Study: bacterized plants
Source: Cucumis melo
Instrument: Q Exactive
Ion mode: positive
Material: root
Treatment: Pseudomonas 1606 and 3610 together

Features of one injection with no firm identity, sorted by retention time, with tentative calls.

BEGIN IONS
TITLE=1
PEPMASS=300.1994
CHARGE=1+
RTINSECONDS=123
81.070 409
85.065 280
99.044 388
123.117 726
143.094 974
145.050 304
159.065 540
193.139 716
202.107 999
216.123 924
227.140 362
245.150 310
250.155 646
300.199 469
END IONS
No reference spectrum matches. No confident formula. Small ions: 123.117 C9H15+, 99.044 C5H7O2+, 85.065 C5H9O+, 81.070 C6H9+.

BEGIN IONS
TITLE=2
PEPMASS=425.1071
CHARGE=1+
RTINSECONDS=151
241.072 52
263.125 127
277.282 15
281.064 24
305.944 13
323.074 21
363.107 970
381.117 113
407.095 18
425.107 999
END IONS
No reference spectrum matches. Formula candidates: C13H22N4O10P+ 0.46. Precursor loses CO2 to 381.117.

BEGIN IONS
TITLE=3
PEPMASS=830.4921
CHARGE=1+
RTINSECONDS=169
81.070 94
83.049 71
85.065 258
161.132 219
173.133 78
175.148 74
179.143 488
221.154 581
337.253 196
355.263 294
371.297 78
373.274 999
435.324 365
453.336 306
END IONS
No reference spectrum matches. No confident formula. Small ions: 173.133 C13H17+, 161.132 C12H17+, 85.065 C5H9O+, 83.049 C5H7O+, 81.070 C6H9+.

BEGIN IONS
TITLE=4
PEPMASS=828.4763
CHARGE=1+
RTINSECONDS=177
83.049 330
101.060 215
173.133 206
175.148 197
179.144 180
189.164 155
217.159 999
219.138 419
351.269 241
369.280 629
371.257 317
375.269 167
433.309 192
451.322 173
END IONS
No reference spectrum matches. No confident formula. Small ions: 173.133 C13H17+, 101.060 C5H9O2+, 83.049 C5H7O+.

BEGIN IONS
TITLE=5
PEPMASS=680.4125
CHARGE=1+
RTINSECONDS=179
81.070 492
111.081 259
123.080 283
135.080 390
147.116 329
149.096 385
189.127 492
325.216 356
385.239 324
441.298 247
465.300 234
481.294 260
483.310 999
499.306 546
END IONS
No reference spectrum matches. Formula candidates: C33H63NO11P+ 0.29; C38H59NNaO8+ 0.09. Small ions: 149.096 C10H13O+, 147.116 C11H15+, 135.080 C9H11O+, 123.080 C8H11O+, 111.081 C7H11O+, 81.070 C6H9+.

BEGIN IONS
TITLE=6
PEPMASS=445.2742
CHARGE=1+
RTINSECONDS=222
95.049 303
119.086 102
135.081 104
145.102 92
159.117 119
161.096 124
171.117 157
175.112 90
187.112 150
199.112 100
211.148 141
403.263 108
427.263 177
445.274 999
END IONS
Ion formula probably C30H37O3+. This scan alone may not settle the call.
Fragment ions: 95.049 C6H7O+; 119.086 C9H11+; 135.081 C9H11O+; 145.102 C11H13+; 159.117 C12H15+; 161.096 C11H13O+; 171.117 C13H15+; 175.112 C12H15O+; 187.112 C13H15O+; 199.112 C14H15O+; 211.148 C16H19+; 403.263 C28H35O2+ (C2H2O lost); 427.263 C30H35O2+ (H2O lost); 445.274 C30H37O3+ (precursor)

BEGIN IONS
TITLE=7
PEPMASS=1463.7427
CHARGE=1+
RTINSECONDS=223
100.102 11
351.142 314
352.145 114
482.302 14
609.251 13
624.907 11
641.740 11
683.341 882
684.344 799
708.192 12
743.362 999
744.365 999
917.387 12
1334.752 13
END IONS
Ion formula probably C76H112NaO26+. Some main peaks are unassigned, so the spectrum may be mixed.

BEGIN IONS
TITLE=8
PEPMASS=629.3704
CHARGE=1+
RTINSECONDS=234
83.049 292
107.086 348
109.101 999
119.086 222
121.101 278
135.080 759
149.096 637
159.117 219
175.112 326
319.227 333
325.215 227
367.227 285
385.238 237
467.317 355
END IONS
Ion formula probably C36H53O9+.
Fragment ions: 83.049 C5H7O+; 107.086 C8H11+; 109.101 C8H13+; 119.086 C9H11+; 121.101 C9H13+; 135.080 C9H11O+; 149.096 C10H13O+; 159.117 C12H15+; 175.112 C12H15O+; 319.227 C20H31O3+; 367.227 C24H31O3+; 385.238 C24H33O4+; 467.317 C30H43O4+

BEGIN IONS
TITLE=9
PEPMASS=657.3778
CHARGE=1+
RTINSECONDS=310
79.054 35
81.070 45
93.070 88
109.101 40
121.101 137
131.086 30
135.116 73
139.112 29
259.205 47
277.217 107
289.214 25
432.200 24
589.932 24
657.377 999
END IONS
Likely formula C39H54O7 ([M+Na]+, ion C39H54NaO7+). This ion alone may not settle the call.
Fragment ions: 79.054 C6H7+; 81.070 C6H9+; 93.070 C7H9+; 109.101 C8H13+; 121.101 C9H13+; 131.086 C10H11+; 135.116 C10H15+; 139.112 C9H15O+; 259.205 C18H27O+; 277.217 C18H29O2+; 289.214 C17H30NaO2+; 657.377 C39H54NaO7+ (precursor)

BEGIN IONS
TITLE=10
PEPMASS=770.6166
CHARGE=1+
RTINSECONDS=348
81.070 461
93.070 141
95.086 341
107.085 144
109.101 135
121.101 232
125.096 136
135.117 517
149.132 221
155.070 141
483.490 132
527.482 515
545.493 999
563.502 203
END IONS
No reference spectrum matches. No confident formula. Small ions: 149.132 C11H17+, 135.117 C10H15+, 125.096 C8H13O+, 121.101 C9H13+, 109.101 C8H13+, 107.085 C8H11+, 95.086 C7H11+, 93.070 C7H9+, 81.070 C6H9+.

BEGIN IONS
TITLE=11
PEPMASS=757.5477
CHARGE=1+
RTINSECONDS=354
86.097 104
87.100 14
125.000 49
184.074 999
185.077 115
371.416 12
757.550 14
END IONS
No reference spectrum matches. Formula candidates: C41H78N2O8P+ 0.12. Small ions: 86.097 C5H12N+.
